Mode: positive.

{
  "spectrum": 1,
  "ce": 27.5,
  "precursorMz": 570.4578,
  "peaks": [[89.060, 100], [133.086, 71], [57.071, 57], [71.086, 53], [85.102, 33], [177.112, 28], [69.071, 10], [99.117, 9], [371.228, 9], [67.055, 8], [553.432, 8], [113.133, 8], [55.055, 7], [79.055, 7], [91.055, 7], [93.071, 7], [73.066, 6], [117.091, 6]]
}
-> Fragments: 133.086 C6H13O3+, 89.060 C4H9O2+. Tentatively CCCCCCCCCCCCCOCCOCCOCCOCCOCCOCCOCCOCCO or a related isomer (C29H60O9, [M+NH4]+). Class: Organooxygen compounds.
Structure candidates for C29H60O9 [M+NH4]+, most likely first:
41% CCCCCCCCCCCCCOCCOCCOCCOCCOCCOCCOCCOCCO
10% CC(C)CCCCCCCCCCOCCOCCOCCOCCOCCOCCOCCOCCO
49% other

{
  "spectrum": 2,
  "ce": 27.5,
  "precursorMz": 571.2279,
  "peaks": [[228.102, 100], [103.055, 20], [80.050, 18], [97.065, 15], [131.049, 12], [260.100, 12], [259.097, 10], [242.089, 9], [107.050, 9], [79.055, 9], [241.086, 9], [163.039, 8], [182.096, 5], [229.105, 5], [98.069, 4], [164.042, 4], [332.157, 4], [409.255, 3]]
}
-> By mass alone: 103.055 C8H7+, 97.065 C6H9O+, 80.050 C5H6N+.

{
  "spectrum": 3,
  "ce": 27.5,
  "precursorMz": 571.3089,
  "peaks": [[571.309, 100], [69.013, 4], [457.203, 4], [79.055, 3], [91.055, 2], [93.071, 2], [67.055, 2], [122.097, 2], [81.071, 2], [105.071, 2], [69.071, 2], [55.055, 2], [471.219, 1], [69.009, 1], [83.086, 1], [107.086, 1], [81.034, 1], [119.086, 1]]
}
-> By mass alone: 122.097 C8H12N+, 93.071 C7H9+, 91.055 C7H7+. Possible markers: 91.055 (benzyl or tropylium).

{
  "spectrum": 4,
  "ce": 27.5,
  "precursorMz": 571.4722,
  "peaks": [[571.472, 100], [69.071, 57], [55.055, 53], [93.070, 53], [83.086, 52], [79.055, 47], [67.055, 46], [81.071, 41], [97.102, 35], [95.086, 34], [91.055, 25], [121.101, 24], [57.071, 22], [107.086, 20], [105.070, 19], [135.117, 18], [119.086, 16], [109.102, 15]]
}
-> Tentative composition C37H63O4+.

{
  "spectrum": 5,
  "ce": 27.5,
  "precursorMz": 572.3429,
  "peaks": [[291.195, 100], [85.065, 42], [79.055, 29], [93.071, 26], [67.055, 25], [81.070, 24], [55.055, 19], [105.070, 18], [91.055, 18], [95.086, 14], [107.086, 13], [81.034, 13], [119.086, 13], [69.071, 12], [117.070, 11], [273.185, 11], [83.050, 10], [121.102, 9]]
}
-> Fragment formulas: 291.195 C18H27O3+, 85.065 C5H9O+, 79.055 C6H7+. Tentative composition C29H50NO10+.

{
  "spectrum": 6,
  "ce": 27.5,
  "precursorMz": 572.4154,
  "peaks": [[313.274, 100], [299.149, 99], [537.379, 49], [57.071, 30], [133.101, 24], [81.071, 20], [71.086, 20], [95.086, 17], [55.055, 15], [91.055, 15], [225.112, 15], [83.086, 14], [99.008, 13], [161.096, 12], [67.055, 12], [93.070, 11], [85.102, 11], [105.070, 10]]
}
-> Mass differences fit H2O + NH3 to 537.379. Tentative composition C31H58NO8+.

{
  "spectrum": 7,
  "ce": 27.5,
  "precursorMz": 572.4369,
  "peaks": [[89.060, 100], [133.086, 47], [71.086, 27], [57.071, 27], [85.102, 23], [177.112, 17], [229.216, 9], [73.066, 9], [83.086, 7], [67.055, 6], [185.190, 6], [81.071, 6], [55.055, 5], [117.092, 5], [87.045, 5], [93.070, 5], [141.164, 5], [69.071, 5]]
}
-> Assigned ions: 177.112 C8H17O4+, 133.086 C6H13O3+, 89.060 C4H9O2+, 85.102 C6H13+, 71.086 C5H11+, 57.071 C4H9+. Tentatively CCCCCCCCCCOCCOCCOCCOCCOCCOCCOCCOCCOCCO or a related isomer (C28H58O10, [M+NH4]+). Class: Organooxygen compounds.
Structure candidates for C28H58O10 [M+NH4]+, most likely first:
52% CCCCCCCCCCOCCOCCOCCOCCOCCOCCOCCOCCOCCO
4% CC(C)CCCCCCCOCCOCCOCCOCCOCCOCCOCCOCCOCCO
44% other

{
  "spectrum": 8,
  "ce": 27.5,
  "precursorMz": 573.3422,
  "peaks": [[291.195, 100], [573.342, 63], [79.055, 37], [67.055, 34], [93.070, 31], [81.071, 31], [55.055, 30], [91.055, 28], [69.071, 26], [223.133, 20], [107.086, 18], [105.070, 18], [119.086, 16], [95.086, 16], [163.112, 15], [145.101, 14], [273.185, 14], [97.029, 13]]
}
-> By mass alone: 93.070 C7H9+, 81.071 C6H9+, 79.055 C6H7+.

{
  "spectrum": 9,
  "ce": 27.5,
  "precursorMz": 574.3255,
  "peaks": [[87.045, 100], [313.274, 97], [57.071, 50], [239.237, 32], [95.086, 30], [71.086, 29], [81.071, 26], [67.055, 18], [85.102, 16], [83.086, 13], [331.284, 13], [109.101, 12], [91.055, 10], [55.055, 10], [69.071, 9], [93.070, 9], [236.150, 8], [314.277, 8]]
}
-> By mass alone: 95.086 C7H11+, 87.045 C4H7O2+, 81.071 C6H9+.

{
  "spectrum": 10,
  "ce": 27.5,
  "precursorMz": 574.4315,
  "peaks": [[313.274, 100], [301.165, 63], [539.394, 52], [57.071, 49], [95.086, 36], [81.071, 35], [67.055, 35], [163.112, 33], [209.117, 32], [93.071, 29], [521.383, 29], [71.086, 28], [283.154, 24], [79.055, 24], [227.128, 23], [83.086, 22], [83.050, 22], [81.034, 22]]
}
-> Tentative composition C31H60NO8+.

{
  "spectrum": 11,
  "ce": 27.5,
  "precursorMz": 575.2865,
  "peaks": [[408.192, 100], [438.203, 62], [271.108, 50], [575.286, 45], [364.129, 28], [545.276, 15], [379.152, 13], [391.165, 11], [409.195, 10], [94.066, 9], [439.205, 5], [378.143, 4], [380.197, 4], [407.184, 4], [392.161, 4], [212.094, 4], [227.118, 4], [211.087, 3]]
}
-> Mass differences fit CH2O to 545.276. Ion C32H39N4O6+, likely [M+H]+ of C32H38N4O6; structure open.

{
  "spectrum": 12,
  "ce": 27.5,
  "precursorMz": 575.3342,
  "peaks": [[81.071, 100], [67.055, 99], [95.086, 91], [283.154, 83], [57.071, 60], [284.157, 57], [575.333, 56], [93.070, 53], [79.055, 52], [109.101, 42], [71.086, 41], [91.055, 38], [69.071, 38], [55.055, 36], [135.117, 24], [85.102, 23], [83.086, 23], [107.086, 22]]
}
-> By mass alone: 95.086 C7H11+, 93.070 C7H9+, 81.071 C6H9+.

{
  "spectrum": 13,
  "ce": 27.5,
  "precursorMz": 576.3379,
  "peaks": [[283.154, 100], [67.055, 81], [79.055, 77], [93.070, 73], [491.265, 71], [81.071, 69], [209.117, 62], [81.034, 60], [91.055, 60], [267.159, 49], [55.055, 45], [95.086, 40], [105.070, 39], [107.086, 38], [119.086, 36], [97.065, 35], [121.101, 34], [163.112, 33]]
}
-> Tentative composition C28H50NO11+.

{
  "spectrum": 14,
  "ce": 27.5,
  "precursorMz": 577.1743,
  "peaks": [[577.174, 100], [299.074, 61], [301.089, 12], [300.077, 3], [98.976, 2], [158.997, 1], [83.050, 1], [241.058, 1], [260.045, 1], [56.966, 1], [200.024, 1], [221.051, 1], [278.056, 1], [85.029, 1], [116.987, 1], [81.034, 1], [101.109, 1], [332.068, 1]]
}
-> Main product ions: 301.089 C11H18NaO8+, 299.074 C11H16NaO8+. Tentative composition C22H34NaO16+.

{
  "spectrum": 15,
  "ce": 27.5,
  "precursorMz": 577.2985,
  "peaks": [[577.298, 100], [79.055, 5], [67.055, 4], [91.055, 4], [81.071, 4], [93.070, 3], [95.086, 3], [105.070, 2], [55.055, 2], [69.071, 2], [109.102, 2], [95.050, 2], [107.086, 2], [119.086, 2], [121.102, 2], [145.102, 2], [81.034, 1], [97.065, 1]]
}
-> By mass alone: 91.055 C7H7+, 81.071 C6H9+, 79.055 C6H7+. Possible markers: 91.055 (benzyl or tropylium).

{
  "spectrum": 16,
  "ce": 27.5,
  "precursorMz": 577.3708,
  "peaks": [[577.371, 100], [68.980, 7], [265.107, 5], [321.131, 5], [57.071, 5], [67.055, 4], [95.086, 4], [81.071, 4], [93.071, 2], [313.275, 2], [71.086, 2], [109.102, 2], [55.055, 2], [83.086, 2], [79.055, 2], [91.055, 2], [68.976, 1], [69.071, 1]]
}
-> By mass alone: 95.086 C7H11+, 93.071 C7H9+, 81.071 C6H9+.

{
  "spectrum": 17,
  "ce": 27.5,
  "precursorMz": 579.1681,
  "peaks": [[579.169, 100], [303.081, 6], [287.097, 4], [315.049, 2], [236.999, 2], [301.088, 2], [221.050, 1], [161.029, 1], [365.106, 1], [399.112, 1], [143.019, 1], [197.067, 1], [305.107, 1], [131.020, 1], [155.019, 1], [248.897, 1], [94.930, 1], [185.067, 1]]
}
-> Tentative composition C25H32NaO14+.

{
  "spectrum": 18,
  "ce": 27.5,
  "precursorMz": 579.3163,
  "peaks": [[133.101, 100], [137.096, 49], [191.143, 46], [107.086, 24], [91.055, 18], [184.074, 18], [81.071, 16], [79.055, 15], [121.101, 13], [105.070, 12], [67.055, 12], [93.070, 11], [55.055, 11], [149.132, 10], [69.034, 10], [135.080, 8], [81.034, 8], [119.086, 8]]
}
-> Tentative composition C31H47O10+.

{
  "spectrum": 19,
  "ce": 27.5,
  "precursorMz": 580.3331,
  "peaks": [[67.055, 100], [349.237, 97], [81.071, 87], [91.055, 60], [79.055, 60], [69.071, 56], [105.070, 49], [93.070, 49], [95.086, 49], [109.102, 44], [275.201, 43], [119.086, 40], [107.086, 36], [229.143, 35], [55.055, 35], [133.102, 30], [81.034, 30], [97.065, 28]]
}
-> By mass alone: 91.055 C7H7+, 81.071 C6H9+, 79.055 C6H7+. Possible markers: 91.055 (benzyl or tropylium).

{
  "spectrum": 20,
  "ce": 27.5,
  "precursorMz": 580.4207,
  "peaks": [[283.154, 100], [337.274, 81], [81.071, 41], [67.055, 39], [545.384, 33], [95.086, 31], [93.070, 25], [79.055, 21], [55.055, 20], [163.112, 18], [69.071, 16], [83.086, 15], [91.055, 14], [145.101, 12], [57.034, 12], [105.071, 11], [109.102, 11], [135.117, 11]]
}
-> Mass differences fit H2O + NH3 to 545.384. Assigned ions: 337.274 C21H37O3+, 283.154 C15H23O5+. Tentative composition C33H58NO7+.

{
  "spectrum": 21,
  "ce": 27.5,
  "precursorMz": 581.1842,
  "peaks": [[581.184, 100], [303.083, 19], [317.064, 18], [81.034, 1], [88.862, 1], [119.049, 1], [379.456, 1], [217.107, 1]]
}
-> Tentative composition C25H34NaO14+.

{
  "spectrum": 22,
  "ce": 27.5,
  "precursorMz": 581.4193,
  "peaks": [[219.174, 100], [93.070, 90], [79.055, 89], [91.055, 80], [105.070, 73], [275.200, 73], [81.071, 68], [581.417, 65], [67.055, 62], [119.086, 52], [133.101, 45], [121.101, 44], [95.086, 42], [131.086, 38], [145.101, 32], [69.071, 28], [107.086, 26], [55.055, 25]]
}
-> By mass alone: 93.070 C7H9+, 91.055 C7H7+, 79.055 C6H7+. Possible markers: 91.055 (benzyl or tropylium). Formula candidates: C37H57O5+ (score 0.35, explains 87%).

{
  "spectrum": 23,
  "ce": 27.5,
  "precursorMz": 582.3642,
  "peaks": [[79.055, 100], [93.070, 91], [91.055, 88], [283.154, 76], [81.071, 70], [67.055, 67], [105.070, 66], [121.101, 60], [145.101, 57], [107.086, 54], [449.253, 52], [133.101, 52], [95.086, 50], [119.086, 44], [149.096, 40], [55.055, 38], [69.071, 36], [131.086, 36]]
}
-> Assigned ions: 93.070 C7H9+, 91.055 C7H7+, 81.071 C6H9+, 79.055 C6H7+. Ion C31H52NO9+, likely [M+NH4]+ of C31H48O9; structure open.

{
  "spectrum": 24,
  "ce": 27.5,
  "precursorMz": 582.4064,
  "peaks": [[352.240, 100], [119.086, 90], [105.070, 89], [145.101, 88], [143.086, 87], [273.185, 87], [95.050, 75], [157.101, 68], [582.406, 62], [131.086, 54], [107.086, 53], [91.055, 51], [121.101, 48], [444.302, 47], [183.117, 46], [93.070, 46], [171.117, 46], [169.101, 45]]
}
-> By mass alone: 145.101 C11H13+, 119.086 C9H11+, 105.070 C8H9+.

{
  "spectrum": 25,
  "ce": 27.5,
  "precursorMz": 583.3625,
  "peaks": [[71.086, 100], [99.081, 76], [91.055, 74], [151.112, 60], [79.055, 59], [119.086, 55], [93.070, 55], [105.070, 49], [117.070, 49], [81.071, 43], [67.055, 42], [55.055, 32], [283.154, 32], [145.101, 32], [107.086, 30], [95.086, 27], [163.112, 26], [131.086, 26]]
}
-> By mass alone: 151.112 C10H15O+, 99.081 C6H11O+, 91.055 C7H7+. Possible markers: 91.055 (benzyl or tropylium).

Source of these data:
Organism listed for the study: Lygodium japonicum
Acquired on: Q Exactive
Data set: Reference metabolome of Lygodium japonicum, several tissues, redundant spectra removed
